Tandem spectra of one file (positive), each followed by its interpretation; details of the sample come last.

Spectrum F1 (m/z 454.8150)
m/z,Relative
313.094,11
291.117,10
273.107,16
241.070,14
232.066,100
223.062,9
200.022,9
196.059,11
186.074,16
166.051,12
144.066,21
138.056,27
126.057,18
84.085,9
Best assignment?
Small ions: 144.066 C6H10NO3+, 126.057 C6H8NO2+. Retention time: 2.9 min.

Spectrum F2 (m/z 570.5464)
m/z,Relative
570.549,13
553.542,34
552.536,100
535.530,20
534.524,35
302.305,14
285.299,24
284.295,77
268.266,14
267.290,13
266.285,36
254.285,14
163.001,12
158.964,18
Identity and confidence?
Neutral losses: H2O to 552.536. Formula candidates: C35H72NO4+ (score 0.95, explains 46%). Top candidate: [M+H]+ of C35H71NO4. Under C35H72NO4+: fragments: 552.536 C35H70NO3+, 284.295 C18H38NO+, 268.266 C17H34NO+, 266.285 C18H36N+, 254.285 C17H36N+. Retention time: 10.4 min.

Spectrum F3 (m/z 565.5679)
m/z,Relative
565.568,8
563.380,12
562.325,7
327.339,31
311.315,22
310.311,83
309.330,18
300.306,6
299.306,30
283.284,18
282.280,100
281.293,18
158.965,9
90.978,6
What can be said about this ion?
[M+H]+ of C36H72N2O2; probably N-[2-(hexadecanoylamino)ethyl]octadecanamide, CCCCCCCCCCCCCCCCCC(=O)NCCNC(=O)CCCCCCCCCCCCCCC or a near isomer. Confidence 0.73. Retention time: 9.7 min.
Candidates for C36H72N2O2 [M+H]+, with the chance of each: N-[2-(hexadecanoylamino)ethyl]octadecanamide, CCCCCCCCCCCCCCCCCC(=O)NCCNC(=O)CCCCCCCCCCCCCCC (0.73); none of these (0.27)
Peaks: 282.280 C18H36NO+; 299.306 C18H39N2O+; 309.330 C20H41N2+; 310.311 C20H40NO+; 327.339 C20H43N2O+; 565.568 C36H73N2O2+ (precursor)

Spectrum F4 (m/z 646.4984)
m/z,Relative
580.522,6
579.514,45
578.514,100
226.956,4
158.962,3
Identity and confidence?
Likely inorganic or metal-containing ion. Confidence 0.80. Retention time: 10.2 min.

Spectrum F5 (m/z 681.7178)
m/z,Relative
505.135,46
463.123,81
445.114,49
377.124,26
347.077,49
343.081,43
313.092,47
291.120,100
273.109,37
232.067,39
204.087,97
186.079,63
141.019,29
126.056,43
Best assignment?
No confident match or formula. Retention time: 2.9 min.

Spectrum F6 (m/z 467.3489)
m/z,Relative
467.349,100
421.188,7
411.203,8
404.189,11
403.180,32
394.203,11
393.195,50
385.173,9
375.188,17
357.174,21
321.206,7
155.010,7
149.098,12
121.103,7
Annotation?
Small ions: 149.098 C10H13O+, 121.103 C9H13+. Retention time: 7.5 min.

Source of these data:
Source: Mus musculus
Instrument: maXis
Study design: Untargeted LC-MS/MS metabolomics of mouse samples from a study of type I and type II natural killer T cells in non-alcoholic steatohepatitis.
Preparation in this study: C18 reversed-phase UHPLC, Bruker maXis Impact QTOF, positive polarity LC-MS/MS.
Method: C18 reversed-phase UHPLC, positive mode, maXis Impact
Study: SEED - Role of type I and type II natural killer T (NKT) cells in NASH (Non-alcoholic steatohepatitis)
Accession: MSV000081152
